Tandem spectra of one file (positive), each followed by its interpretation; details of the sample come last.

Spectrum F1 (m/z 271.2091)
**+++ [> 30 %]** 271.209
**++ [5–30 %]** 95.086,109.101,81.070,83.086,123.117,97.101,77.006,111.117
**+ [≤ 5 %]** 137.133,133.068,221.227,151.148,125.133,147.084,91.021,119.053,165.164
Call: Ion C16H31OS+, likely [M+H]+ of C16H30OS; structure open. Retention time: 629 s.
Peak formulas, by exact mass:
271.209 C16H31OS+ precursor
221.227 C16H29+ loss of H2OS
165.164 C12H21+ loss of C4H10OS
151.148 C11H19+ loss of C5H12OS
147.084 C7H15OS+ loss of C9H16
137.133 C10H17+ loss of C6H14OS
133.068 C6H13OS+ loss of C10H18
125.133 C9H17+ loss of C7H14OS
123.117 C9H15+ loss of C7H16OS
119.053 C5H11OS+ loss of C11H20
111.117 C8H15+ loss of C8H16OS
109.101 C8H13+ loss of C8H18OS
97.101 C7H13+ loss of C9H18OS
95.086 C7H11+ loss of C9H20OS
91.021 C3H7OS+ loss of C13H24
83.086 C6H11+ loss of C10H20OS
81.070 C6H9+ loss of C10H22OS
77.006 C2H5OS+ loss of C14H26

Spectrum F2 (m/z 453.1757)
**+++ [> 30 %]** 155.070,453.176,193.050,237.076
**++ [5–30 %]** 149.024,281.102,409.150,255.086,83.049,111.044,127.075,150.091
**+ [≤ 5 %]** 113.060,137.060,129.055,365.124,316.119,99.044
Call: Ion formula probably C22H29O10+. Likely class: Carboxylic acids and derivatives. Retention time: 518 s.
Peak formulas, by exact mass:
453.176 C22H29O10+ precursor
409.150 C20H25O9+ loss of C2H4O
281.102 C14H17O6+ loss of C8H12O4
255.086 C12H15O6+ loss of C10H14O4
237.076 C12H13O5+
193.050 C10H9O4+
155.070 C8H11O3+
149.024 C8H5O3+
127.075 C7H11O2+
111.044 C6H7O2+
83.049 C5H7O+

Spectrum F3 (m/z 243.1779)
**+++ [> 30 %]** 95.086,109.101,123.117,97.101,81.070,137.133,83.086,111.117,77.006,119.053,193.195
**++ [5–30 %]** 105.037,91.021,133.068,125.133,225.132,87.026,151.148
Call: Candidate ion formulas, none certain: C14H27OS+ (score 0.88, explains 97%). If C14H27OS+: fragment formulas: 193.195 C14H25+, 151.148 C11H19+, 137.133 C10H17+, 133.068 C6H13OS+, 125.133 C9H17+, 123.117 C9H15+, 119.053 C5H11OS+, 111.117 C8H15+, 109.101 C8H13+, 105.037 C4H9OS+, 97.101 C7H13+, 95.086 C7H11+, 91.021 C3H7OS+, 87.026 C4H7S+, 83.086 C6H11+, 81.070 C6H9+, 77.006 C2H5OS+. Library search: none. Retention time: 589 s.

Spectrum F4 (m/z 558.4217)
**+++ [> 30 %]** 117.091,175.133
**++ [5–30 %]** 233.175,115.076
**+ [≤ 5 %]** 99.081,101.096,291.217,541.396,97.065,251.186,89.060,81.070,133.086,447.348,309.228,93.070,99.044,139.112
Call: Tentatively PPG (9), CC(O)COC(C)COC(C)COC(C)COC(C)COC(C)COC(C)COC(C)COC(C)CO (C27H56O10, [M+NH4]+). Likely class: Organooxygen compounds. Retention time: 514 s.
Possible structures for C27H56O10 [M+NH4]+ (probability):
67% PPG (9), CC(O)COC(C)COC(C)COC(C)COC(C)COC(C)COC(C)COC(C)COC(C)CO
33% not listed
Peak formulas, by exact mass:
233.175 C12H25O4+
175.133 C9H19O3+
117.091 C6H13O2+
115.076 C6H11O2+
99.081 C6H11O+

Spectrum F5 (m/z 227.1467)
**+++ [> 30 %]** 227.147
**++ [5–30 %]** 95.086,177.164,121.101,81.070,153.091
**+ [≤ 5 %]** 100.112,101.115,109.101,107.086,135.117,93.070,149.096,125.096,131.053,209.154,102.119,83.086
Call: Ion C13H23OS+, likely [M+H]+ of C13H22OS; structure open. Retention time: 514 s.
Peak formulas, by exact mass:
227.147 C13H23OS+ precursor
177.164 C13H21+ loss of H2OS
149.096 C10H13O+ loss of C3H10S
135.117 C10H15+ loss of C3H8OS
131.053 C6H11OS+ loss of C7H12
125.096 C8H13O+ loss of C5H10S
121.101 C9H13+ loss of C4H10OS
109.101 C8H13+ loss of C5H10OS
107.086 C8H11+ loss of C5H12OS
95.086 C7H11+ loss of C6H12OS
93.070 C7H9+ loss of C6H14OS
83.086 C6H11+ loss of C7H12OS
81.070 C6H9+ loss of C7H14OS

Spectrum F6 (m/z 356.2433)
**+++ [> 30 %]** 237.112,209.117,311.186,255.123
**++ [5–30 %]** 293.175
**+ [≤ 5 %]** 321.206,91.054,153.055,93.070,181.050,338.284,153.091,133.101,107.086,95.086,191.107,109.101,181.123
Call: Ion C19H34NO5+, likely [M+NH4]+ of C19H30O5; structure open. Retention time: 563 s.
Peak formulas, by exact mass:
321.206 C19H29O4+ loss of H2O + NH3
311.186 C17H27O5+ loss of C2H7N
293.175 C17H25O4+ loss of C2H9NO
255.123 C13H19O5+ loss of C6H15N
209.117 C12H17O3+ loss of C7H17NO2
91.054 C7H7+

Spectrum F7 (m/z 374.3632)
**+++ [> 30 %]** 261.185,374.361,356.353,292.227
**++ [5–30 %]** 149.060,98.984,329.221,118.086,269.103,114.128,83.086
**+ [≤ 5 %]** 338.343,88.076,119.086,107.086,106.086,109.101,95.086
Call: Composition C22H48NO3+; not identified further. A better scan would help confirm this. Retention time: 568 s.

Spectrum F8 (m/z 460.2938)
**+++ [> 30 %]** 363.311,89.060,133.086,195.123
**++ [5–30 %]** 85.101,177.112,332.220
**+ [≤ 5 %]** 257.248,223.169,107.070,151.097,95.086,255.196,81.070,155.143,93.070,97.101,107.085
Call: Likely CCCCCCCCCCCCOCCOCCOCCOCCOS(=O)(=O)O or a close isomer (C20H42O8S, [M+NH4]+). Retention time: 555 s.
Possible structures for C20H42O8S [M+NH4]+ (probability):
74% CCCCCCCCCCCCOCCOCCOCCOCCOS(=O)(=O)O
26% not listed
Peak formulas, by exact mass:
363.311 C20H43O5+ loss of H3NO3S
257.248 C16H33O2+
223.169 C14H23O2+
195.123 C8H19O5+
177.112 C8H17O4+
151.097 C6H15O4+
133.086 C6H13O3+
107.070 C4H11O3+
89.060 C4H9O2+
85.101 C6H13+

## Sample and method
Source given for the study: environmental samples
Instrument: Q Exactive
Study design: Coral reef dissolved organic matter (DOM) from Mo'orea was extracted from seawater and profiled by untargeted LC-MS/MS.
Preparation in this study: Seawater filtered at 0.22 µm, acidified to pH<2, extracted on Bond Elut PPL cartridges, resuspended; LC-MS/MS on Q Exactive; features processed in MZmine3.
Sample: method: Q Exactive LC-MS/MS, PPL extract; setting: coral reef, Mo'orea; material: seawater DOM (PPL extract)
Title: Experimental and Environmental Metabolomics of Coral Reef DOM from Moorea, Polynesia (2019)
